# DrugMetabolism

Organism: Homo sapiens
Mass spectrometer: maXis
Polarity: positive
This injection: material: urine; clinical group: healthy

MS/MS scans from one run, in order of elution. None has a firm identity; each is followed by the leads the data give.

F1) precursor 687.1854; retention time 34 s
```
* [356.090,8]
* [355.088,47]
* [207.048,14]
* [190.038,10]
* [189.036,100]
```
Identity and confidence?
Formula candidates: C31H36NaO16+ (score 0.31, explains 100%).

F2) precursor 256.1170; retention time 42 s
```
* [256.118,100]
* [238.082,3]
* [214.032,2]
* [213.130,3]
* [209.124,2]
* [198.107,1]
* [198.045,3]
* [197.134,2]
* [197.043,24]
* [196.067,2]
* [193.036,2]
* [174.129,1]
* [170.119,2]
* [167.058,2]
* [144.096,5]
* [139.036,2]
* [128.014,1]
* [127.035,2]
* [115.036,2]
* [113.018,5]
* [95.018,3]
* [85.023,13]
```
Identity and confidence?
Precursor loses C3H9N to 197.043. Small ions: 170.119 C9H16NO2+.

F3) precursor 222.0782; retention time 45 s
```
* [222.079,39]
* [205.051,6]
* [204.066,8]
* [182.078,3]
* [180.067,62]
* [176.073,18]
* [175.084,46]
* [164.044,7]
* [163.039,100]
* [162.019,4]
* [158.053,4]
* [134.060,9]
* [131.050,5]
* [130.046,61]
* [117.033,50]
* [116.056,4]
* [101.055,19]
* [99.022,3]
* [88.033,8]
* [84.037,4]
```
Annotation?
Ion formula probably C8H16NO4S+.

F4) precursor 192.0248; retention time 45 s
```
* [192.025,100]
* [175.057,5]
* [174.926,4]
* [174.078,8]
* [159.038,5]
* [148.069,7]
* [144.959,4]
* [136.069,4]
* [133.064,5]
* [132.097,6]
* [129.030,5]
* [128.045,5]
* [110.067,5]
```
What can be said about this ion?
The ion is C7H7NNaO4+. This ion alone may not settle the call.

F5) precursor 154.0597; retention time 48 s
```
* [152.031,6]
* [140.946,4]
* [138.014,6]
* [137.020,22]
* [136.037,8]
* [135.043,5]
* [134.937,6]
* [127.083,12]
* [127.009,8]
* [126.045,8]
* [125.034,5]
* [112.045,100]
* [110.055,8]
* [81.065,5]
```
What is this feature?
The ion is C6H8N3O2+. A better scan would help confirm this.

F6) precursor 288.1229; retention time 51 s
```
* [288.123,100] "C16H18NO4+ precursor"
* [273.100,4]
* [231.084,4]
* [230.113,3]
* [229.108,12]
* [227.103,2]
* [215.087,1]
* [214.085,11] "C13H12NO2+ loss of C3H6O2"
* [214.046,1]
* [213.074,3]
* [199.066,1]
* [186.093,1]
* [183.063,1] "C9H11O4+"
* [155.059,1]
* [147.063,1]
* [144.098,1]
* [142.112,1]
* [131.067,1]
* [129.079,1]
* [129.051,2]
* [103.032,1]
* [85.021,1]
```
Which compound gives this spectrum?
C16H18NO4+; most likely C16H17NO4 as [M+H]+. No structure assigned. A better scan would help confirm this.
Ranked candidates for C16H17NO4 [M+H]+: Noroxymorphone, O=C1CCC2(O)C3Cc4ccc(O)c5c4C2(CCN3)C1O5 (0.18); COC(=O)C12CC(C)=CC(Cc3nc(OC)ccc31)C2=O (0.03); C=C1CC2Cc3nc(OC)ccc3C(C(=O)OC)(C1)C2=O (0.03); other (0.76)

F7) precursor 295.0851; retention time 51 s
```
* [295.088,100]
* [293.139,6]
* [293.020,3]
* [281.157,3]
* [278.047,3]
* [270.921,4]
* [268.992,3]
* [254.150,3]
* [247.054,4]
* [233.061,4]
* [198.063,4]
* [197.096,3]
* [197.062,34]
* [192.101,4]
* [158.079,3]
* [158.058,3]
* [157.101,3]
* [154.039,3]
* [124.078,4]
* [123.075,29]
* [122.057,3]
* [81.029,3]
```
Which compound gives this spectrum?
Formula candidates: C12H15N4O3S+ (score 0.27, explains 75%).

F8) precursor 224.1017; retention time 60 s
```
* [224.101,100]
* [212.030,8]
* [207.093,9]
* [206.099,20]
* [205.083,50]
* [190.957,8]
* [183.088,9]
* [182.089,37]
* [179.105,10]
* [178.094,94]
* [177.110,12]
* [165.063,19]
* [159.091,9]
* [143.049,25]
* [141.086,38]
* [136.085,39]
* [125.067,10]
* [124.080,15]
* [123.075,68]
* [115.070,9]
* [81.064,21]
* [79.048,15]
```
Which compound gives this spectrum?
Precursor loses C2H2O to 182.089, CH2O2 to 178.094.

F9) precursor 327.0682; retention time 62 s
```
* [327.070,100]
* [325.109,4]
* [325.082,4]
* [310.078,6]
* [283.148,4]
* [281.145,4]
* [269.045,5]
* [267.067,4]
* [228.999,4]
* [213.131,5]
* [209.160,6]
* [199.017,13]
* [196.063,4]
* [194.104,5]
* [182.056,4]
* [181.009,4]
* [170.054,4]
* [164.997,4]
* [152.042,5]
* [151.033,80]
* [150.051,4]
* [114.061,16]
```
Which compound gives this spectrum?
The ion is C12H16NaO9+. A better scan would help confirm this. Much of the strong signal is not assigned to this ion.

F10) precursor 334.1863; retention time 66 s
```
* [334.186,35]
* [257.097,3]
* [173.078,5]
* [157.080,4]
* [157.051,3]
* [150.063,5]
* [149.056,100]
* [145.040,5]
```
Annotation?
Ion formula probably C15H28NO7+. This spectrum alone may not be enough to confirm it. Much of the strong signal is not assigned to this ion.

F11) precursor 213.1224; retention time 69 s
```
* [213.122,100] "C10H17N2O3+ precursor"
* [199.034,1]
* [197.074,2]
* [196.126,1]
* [195.114,14] "C10H15N2O2+ loss of H2O"
* [185.100,3]
* [184.941,2]
* [178.102,1]
* [177.100,16] "C10H13N2O+ loss of 2 H2O"
* [165.111,2]
* [164.091,2]
* [159.088,1]
* [154.938,1]
* [151.080,2]
* [149.105,4] "C9H13N2+ loss of CH2O2 + H2O"
* [146.981,2]
* [146.087,2]
* [143.992,2]
* [135.085,3]
* [125.985,5]
* [123.085,5]
* [115.038,2] "C5H7O3+ loss of C5H10N2"
```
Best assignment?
C10H17N2O3+; most likely C10H16N2O3 as [M+H]+. No structure assigned. Class: Diazines. A better scan would help confirm this.
Ranked candidates for C10H16N2O3 [M+H]+: Cc1cnc(C)c(CC(O)C(O)CO)n1 (in silico) (0.07); 4-(5,6-dimethylpyrazin-2-yl)butane-1,2,3-triol, Cc1ncc(CC(O)C(O)CO)nc1C (0.06); Cc1cnc(CC(O)C(O)CO)c(C)n1 (in silico) (0.04); other (0.83)

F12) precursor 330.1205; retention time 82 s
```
* [284.055,4]
* [210.076,6]
* [198.068,3]
* [197.065,18] "C7H9N4O3+"
* [155.068,3]
* [150.057,3]
* [149.056,100] "C4H9N2O4+"
* [135.057,5]
* [134.056,23] "C3H8N3O3+"
* [116.069,6] "C5H10NO2+"
* [105.032,5]
```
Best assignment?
Ion formula probably C15H16N5O4+.
Ranked candidates for C15H15N5O4 [M+H]+: Nc1nc2c(ncn2COCCOC(=O)c2ccccc2)c(=O)[nH]1 (0.43); other (0.57)

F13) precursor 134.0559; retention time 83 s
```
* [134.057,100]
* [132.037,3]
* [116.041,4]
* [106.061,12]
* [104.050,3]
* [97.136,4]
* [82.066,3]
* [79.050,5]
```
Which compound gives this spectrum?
Precursor loses CO to 106.061.

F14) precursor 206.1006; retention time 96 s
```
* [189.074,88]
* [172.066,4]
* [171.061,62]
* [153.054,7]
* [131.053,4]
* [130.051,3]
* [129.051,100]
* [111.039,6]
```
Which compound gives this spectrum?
C8H16NO5+; most likely C8H12O5 as [M+NH4]+. No structure assigned.

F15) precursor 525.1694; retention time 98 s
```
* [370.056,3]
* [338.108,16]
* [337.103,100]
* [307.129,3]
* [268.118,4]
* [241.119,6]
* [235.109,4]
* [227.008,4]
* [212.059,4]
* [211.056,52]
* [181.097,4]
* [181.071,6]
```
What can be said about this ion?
Formula candidates: C23H29N2O12+ (score 0.10, explains 94%).

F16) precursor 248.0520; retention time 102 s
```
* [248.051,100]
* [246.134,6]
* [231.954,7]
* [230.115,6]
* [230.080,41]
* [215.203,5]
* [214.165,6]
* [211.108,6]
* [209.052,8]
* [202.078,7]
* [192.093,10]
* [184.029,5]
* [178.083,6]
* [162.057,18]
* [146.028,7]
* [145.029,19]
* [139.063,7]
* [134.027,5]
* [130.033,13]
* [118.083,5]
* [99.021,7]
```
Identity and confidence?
The ion is C10H11NNaO5+. This ion alone may not settle the call.

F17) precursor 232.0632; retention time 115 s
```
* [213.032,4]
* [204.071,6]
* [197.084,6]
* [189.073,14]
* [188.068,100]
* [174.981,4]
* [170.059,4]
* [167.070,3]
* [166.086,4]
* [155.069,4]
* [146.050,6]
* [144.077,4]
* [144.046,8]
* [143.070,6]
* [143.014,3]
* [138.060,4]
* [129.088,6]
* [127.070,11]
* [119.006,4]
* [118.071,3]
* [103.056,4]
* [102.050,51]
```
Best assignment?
The ion is C9H14NO4S+. This ion alone may not settle the call. Much of the strong signal is not assigned to this ion.

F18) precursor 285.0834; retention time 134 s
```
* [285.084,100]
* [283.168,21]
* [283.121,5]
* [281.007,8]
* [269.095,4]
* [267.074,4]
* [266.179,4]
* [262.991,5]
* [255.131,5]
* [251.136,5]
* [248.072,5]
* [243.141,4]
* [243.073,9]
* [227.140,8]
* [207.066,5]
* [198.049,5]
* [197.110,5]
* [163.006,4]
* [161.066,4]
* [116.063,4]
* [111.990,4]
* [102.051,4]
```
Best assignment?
The ion is C13H14N2NaO4+. This ion alone may not settle the call.

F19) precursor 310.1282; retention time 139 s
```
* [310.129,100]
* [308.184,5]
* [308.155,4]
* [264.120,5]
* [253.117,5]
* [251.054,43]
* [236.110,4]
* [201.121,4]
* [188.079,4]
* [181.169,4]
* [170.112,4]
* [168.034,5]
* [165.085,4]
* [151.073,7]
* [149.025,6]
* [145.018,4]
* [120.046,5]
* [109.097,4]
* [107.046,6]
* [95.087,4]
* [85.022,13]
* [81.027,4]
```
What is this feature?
Precursor loses CH2O2 to 264.120, C3H9N to 251.054. Small ions: 95.087 C7H11+.

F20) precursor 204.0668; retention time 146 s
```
* [204.066,31] "C11H10NO3+ precursor"
* [185.110,4]
* [180.033,3]
* [167.104,21]
* [163.058,4]
* [162.055,100] "C9H8NO2+ loss of C2H2O"
* [158.059,5] "C10H8NO+ loss of CH2O2"
* [150.100,3]
* [149.092,15]
* [146.027,4]
* [145.028,42] "C9H5O2+ loss of C2H5NO"
* [130.046,20]
* [121.096,10]
* [116.048,11] "C8H6N+ loss of C3H4O3"
* [107.080,12]
* [97.060,4]
* [88.035,3]
```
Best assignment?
C11H10NO3+; most likely C11H9NO3 as [M+H]+. No structure assigned.

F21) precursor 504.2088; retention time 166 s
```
* [502.217,5]
* [474.065,5]
* [330.175,7] "C12H28NO9+"
* [328.179,6]
* [328.151,6] "C19H22NO4+"
* [326.141,5] "C12H24NO9+"
* [315.127,18] "C11H23O10+"
* [311.150,6]
* [305.114,5]
* [301.027,5]
* [295.152,7] "C16H23O5+"
* [294.135,9] "C15H20NO5+"
* [293.137,75] "C16H21O5+"
* [287.122,5]
* [271.167,6] "C18H23O2+"
* [265.107,16] "C14H17O5+"
* [213.143,7]
* [213.124,5]
* [198.081,9]
* [197.080,100] "C10H13O4+"
* [177.127,5] "C12H17O+"
* [122.026,8]
```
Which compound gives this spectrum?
C22H34NO12+; most likely C22H30O12 as [M+NH4]+. No structure assigned. A better scan would help confirm this.

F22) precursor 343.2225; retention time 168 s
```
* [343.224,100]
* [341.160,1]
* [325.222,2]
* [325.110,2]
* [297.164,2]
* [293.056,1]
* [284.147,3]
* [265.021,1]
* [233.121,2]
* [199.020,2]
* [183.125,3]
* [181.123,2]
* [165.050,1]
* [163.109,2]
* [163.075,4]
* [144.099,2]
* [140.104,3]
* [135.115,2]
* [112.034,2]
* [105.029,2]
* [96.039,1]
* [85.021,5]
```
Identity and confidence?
Ion formula probably C22H31O3+. This spectrum alone may not be enough to confirm it.
